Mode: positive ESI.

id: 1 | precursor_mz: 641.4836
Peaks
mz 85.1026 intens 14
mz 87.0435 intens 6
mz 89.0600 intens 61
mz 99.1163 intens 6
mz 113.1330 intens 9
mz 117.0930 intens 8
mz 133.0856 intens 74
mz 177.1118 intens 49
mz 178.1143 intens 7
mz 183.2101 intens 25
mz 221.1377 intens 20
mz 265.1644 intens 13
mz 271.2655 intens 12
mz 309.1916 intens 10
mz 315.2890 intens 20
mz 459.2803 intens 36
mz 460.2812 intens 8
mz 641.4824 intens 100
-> [M+H]+ of C33H68O11; a weak lead is C13-Alcohol-10-ethoxylate, CCCCCCCCCCCCCOCCOCCOCCOCCOCCOCCOCCOCCOCCOCCO or something close to it. Class: Organooxygen compounds. Confidence 0.51. It comes off at 399 s.
Assigned peaks: 87.0435 C4H7O2+; 89.0600 C4H9O2+; 99.1163 C7H15+; 113.1330 C8H17+; 133.0856 C6H13O3+; 177.1118 C8H17O4+; 183.2101 C13H27+; 221.1377 C10H21O5+; 265.1644 C12H25O6+; 309.1916 C14H29O7+; 315.2890 C19H39O3+; 459.2803 C20H43O11+; 641.4824 C33H69O11+ precursor
Candidates for C33H68O11 [M+H]+, with the chance of each: 0.34 C13-Alcohol-10-ethoxylate, CCCCCCCCCCCCCOCCOCCOCCOCCOCCOCCOCCOCCOCCOCCO; 0.03 CC(C)CCCCCCCCCCOCCOCCOCCOCCOCCOCCOCCOCCOCCOCCO; 0.63 not listed

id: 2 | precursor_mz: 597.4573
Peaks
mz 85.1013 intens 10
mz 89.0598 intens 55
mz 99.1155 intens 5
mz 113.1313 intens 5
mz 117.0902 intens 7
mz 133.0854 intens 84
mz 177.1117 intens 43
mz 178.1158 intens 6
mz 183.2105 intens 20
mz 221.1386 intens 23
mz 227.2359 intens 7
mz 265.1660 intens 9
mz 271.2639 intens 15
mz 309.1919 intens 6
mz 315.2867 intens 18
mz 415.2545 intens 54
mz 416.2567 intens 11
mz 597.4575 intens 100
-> Likely formula C31H64O10 ([M+H]+, ion C31H65O10+). Class: Organooxygen compounds. Confidence 0.84. It comes off at 399 s.
Assigned peaks: 85.1013 C6H13+; 89.0598 C4H9O2+; 113.1313 C8H17+; 117.0902 C6H13O2+; 133.0854 C6H13O3+; 177.1117 C8H17O4+; 183.2105 C13H27+; 221.1386 C10H21O5+; 227.2359 C15H31O+; 271.2639 C17H35O2+; 415.2545 C18H39O10+; 597.4575 C31H65O10+ precursor
Candidates for C31H64O10 [M+H]+, with the chance of each: 0.35 CCCCCCCCCCCCCOCCOCCOCCOCCOCCOCCOCCOCCOCCO; 0.04 CCCCCCCCCCC(C)COCCOCCOCCOCCOCCOCCOCCOCCOCCO; 0.04 CC(C)CCCCCCCCCCOCCOCCOCCOCCOCCOCCOCCOCCOCCO; 0.03 CCCCCCCC(CCCCC)OCCOCCOCCOCCOCCOCCOCCOCCOCCO; 0.54 not listed

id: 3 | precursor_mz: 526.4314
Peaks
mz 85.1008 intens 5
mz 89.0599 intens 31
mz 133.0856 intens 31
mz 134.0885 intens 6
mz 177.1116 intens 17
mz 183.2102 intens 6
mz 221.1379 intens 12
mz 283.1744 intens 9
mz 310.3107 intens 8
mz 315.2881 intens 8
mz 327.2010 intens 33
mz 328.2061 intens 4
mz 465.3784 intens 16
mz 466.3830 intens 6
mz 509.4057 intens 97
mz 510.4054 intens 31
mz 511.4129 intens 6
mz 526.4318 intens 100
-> Likely formula C27H56O8 ([M+NH4]+, ion C27H60NO8+). Class: Organooxygen compounds. Confidence 0.90. It comes off at 402 s.
Assigned peaks: 85.1008 C6H13+; 183.2102 C13H27+; 283.1744 C12H27O7+; 327.2010 C14H31O8+; 465.3784 C25H53O7+; 509.4057 C27H57O8+; 526.4318 C27H60NO8+ precursor
Candidates for C27H56O8 [M+NH4]+, with the chance of each: 0.23 CCCCCCCCCCCCCOCCOCCOCCOCCOCCOCCOCCO; 0.16 CC(C)CCCCCCCCCCOCCOCCOCCOCCOCCOCCOCCO; 0.61 not listed

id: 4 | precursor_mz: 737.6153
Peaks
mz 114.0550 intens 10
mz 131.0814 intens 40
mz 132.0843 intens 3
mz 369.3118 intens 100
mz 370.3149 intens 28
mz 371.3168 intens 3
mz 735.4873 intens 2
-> Best ion formula, uncertain: C42H81N4O6+. Confidence 0.87. It comes off at 403 s.
Assigned peaks: 114.0550 C5H8NO2+; 131.0814 C5H11N2O2+; 369.3118 C21H41N2O3+

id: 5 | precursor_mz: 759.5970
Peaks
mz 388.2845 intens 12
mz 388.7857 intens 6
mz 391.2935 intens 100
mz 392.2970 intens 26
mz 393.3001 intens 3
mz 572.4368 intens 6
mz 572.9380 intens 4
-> Best ion formula, uncertain: C42H80N4NaO6+. Another ion of the same compound would help confirm this. Confidence 0.85. It comes off at 403 s.
Assigned peaks: 388.2845 C24H38NO3+; 572.4368 C32H59N3NaO4+

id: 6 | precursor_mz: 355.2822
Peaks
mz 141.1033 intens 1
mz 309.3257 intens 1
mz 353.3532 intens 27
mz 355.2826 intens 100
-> Best ion formula, uncertain: C21H39O4+. A better scan would help confirm this. It comes off at 406 s.

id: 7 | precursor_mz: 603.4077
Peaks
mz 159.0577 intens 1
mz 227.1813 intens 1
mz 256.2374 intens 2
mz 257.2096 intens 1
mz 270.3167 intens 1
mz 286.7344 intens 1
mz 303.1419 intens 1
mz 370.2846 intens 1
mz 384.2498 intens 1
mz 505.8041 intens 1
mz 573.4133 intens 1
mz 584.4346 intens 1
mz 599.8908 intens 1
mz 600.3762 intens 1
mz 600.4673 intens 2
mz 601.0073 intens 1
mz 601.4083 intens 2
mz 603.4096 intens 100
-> Best ion formula, uncertain: C30H60NaO10+. Another ion of the same compound would help confirm this. It comes off at 406 s.

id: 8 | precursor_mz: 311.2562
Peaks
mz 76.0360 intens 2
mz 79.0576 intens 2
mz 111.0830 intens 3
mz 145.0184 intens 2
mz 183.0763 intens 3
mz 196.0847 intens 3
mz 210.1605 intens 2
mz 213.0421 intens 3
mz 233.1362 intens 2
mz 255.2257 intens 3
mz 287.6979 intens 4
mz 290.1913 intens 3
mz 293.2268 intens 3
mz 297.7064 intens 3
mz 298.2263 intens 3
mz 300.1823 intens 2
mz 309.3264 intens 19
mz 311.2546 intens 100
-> Composition C17H36NaO3+; not identified further. Another ion of the same compound would help confirm this. It comes off at 406 s.

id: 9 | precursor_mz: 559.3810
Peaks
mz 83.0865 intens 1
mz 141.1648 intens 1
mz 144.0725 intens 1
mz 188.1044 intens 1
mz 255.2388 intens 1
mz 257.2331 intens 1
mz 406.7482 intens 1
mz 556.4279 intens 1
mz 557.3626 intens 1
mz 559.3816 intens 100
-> Best ion formula, uncertain: C28H56NaO9+. A better scan would help confirm this. It comes off at 407 s.

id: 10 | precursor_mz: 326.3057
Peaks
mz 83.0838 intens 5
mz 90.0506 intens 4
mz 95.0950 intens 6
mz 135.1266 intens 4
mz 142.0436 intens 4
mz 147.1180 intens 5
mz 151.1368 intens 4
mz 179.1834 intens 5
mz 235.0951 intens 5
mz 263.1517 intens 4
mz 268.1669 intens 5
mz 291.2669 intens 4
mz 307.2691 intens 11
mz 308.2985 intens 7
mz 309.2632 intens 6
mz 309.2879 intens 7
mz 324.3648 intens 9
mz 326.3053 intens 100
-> Best ion formula, uncertain: C20H40NO2+. It comes off at 407 s.

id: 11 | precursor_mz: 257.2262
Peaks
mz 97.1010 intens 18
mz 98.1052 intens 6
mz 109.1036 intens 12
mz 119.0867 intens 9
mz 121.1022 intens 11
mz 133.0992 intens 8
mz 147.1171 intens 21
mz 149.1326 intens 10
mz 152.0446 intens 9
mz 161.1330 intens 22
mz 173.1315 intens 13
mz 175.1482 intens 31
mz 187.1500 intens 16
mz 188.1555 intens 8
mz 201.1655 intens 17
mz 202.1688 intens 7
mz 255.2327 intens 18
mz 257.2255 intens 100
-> Composition C19H29+; not identified further. A better scan would help confirm this. It comes off at 408 s.

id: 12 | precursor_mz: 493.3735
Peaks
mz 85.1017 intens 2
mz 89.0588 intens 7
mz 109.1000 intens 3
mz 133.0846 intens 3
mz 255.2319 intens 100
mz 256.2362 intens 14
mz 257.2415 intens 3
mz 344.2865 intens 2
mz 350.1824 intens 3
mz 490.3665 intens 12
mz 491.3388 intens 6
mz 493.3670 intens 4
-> Best ion formula, uncertain: C26H53O8+. A better scan would help confirm this. Confidence 0.78. It comes off at 409 s.
Assigned peaks: 89.0588 C4H9O2+; 255.2319 C16H31O2+; 493.3670 C26H53O8+ precursor
Candidates for C26H52O8 [M+H]+, with the chance of each: 0.15 CCCCCCCCCCCCCC(=O)OCCOCCOCCOCCOCCOCCO; 0.85 not listed

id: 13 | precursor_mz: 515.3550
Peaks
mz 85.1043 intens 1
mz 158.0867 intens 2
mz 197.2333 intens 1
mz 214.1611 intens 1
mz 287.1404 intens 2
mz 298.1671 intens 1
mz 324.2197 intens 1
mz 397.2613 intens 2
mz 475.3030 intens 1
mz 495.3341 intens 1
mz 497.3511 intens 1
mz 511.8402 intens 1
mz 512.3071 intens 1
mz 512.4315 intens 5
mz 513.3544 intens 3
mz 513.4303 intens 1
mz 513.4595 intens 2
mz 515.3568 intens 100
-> Best ion formula, uncertain: C26H52NaO8+. A better scan would help confirm this. It comes off at 409 s.

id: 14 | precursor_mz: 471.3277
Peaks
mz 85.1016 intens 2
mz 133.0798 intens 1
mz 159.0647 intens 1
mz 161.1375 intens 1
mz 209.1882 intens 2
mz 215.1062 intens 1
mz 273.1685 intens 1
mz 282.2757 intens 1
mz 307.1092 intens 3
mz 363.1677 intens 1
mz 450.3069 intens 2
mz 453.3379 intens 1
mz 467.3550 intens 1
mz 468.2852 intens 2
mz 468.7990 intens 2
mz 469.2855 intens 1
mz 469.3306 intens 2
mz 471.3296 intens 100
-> Best ion formula, uncertain: C24H48NaO7+. Another ion of the same compound would help confirm this. It comes off at 410 s.

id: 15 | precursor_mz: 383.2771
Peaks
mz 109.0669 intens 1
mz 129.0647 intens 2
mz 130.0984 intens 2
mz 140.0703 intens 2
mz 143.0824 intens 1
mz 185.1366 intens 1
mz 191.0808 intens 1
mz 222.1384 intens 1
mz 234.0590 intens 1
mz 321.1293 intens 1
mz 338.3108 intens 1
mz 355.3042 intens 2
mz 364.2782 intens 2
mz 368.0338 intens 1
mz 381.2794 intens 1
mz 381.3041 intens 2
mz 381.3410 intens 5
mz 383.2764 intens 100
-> Small ions: 140.0703 C7H10NO2+. No formula scored well. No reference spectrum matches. It comes off at 411 s.

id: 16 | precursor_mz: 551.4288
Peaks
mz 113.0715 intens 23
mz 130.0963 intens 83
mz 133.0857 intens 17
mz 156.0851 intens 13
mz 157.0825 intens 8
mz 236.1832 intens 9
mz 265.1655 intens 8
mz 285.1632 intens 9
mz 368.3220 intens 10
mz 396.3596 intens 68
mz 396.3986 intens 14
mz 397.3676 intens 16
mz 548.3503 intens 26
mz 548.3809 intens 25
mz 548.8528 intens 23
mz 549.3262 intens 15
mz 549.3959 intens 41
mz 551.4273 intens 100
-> Small ions: 133.0857 C6H13O3+. Commonly read as 133.0857 (polyethylene glycol unit), though other structures fit. No formula scored well. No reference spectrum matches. It comes off at 411 s.

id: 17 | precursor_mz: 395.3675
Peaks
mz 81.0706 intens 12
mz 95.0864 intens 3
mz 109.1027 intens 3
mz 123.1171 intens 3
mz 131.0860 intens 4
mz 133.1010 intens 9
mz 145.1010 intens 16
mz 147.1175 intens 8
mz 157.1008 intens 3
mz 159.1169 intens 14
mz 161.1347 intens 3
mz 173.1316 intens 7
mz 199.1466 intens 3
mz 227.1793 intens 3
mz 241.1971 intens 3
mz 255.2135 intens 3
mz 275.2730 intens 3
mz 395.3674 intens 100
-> Best ion formula, uncertain: C29H47+. Confidence 0.88. It comes off at 414 s.
Assigned peaks: 81.0706 C6H9+; 123.1171 C9H15+; 131.0860 C10H11+; 133.1010 C10H13+; 145.1010 C11H13+; 147.1175 C11H15+; 157.1008 C12H13+; 159.1169 C12H15+; 173.1316 C13H17+; 227.1793 C17H23+; 275.2730 C20H35+; 395.3674 C29H47+ precursor
Candidates, with the chance of each: 0.19 Ikshusterol, CCC(CCC(C)C1CCC2C3C(O)C=C4CC(O)CCC4(C)C3CCC12C)C(C)C as [M+H-2H2O]+; 0.04 Stigmast-4-ene-3,6-diol, CCC(CCC(C)C1CCC2C3CC(O)C4=CC(O)CCC4(C)C3CCC12C)C(C)C as [M+H-2H2O]+; 0.04 CCC(CCC(C)C1CCC2C3C=CC4=CC=CCC4(C)C3CCC12C)C(C)C as [M+H]+; 0.73 not listed

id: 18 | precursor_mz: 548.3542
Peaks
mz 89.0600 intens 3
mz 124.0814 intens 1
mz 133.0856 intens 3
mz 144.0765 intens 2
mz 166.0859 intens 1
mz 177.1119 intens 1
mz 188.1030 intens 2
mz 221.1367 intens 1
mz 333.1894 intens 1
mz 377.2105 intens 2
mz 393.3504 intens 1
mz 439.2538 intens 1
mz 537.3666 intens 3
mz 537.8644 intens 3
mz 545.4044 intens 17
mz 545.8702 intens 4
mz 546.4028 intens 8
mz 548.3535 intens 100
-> Small ions: 144.0765 C5H10N3O2+, 133.0856 C6H13O3+, 89.0600 C4H9O2+. Commonly read as 133.0856 (polyethylene glycol unit), 89.0600 (polyethylene glycol unit), though other structures fit. No formula scored well. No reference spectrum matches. It comes off at 415 s.

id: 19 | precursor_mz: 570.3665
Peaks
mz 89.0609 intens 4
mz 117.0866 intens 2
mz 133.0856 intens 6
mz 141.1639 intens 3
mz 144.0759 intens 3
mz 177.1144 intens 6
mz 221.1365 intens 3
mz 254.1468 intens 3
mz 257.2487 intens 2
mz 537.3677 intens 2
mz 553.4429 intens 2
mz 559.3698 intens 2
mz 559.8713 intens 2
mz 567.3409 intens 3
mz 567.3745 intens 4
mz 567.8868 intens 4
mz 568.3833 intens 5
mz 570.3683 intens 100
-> Small ions: 144.0759 C5H10N3O2+, 141.1639 C10H21+, 133.0856 C6H13O3+. Commonly read as 133.0856 (polyethylene glycol unit), though other structures fit. No formula scored well. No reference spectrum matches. It comes off at 415 s.

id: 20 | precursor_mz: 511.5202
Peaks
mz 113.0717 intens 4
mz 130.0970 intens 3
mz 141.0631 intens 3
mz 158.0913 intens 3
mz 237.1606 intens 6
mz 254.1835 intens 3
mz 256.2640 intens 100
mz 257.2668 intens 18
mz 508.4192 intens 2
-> The ion at 256.2640 would be the monomer if this is a proton-bound dimer. Formula candidates: C32H67N2O2+ (score 0.16, explains 28%). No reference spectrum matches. It comes off at 416 s.

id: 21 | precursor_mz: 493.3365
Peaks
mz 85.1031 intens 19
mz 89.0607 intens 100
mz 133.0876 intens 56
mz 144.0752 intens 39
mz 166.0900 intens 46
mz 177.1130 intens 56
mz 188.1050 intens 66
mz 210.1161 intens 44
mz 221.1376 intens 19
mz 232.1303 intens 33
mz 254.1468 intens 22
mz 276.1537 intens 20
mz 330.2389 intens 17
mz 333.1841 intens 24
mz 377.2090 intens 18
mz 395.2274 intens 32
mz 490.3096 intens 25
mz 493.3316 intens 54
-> No formula scored well. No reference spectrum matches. It comes off at 417 s.

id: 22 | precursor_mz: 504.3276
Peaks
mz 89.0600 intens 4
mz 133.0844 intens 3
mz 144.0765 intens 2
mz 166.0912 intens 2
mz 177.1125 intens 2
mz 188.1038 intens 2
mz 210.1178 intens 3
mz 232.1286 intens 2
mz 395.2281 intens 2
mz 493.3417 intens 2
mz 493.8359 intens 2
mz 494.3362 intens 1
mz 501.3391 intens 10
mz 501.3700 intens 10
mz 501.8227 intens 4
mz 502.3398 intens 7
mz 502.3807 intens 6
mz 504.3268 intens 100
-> Small ions: 144.0765 C5H10N3O2+, 89.0600 C4H9O2+. Commonly read as 89.0600 (polyethylene glycol unit), though other structures fit. No formula scored well. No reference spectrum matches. It comes off at 417 s.

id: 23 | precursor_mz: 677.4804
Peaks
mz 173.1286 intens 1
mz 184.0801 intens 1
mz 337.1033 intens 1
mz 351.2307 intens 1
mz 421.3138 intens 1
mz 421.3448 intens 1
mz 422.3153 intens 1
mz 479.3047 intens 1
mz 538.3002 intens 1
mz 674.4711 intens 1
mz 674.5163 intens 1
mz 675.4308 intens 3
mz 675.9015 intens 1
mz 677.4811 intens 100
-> Best ion formula, uncertain: C34H70NaO11+. Another ion of the same compound would help confirm this. It comes off at 417 s.

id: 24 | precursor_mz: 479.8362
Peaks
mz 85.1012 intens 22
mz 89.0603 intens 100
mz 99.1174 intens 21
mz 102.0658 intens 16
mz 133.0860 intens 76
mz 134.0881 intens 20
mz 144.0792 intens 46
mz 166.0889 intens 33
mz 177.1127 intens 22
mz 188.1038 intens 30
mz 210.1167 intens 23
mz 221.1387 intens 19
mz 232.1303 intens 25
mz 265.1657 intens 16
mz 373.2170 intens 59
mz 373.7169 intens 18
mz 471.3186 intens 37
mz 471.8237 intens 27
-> Small ions: 133.0860 C6H13O3+, 102.0658 C3H8N3O+, 99.1174 C7H15+, 89.0603 C4H9O2+, 85.1012 C6H13+. Commonly read as 133.0860 (polyethylene glycol unit), 89.0603 (polyethylene glycol unit), though other structures fit. No formula scored well. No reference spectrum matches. It comes off at 417 s.

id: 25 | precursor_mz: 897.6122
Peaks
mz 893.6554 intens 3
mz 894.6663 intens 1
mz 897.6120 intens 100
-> Best ion formula, uncertain: C44H90NaO16+. Another ion of the same compound would help confirm this. It comes off at 418 s.
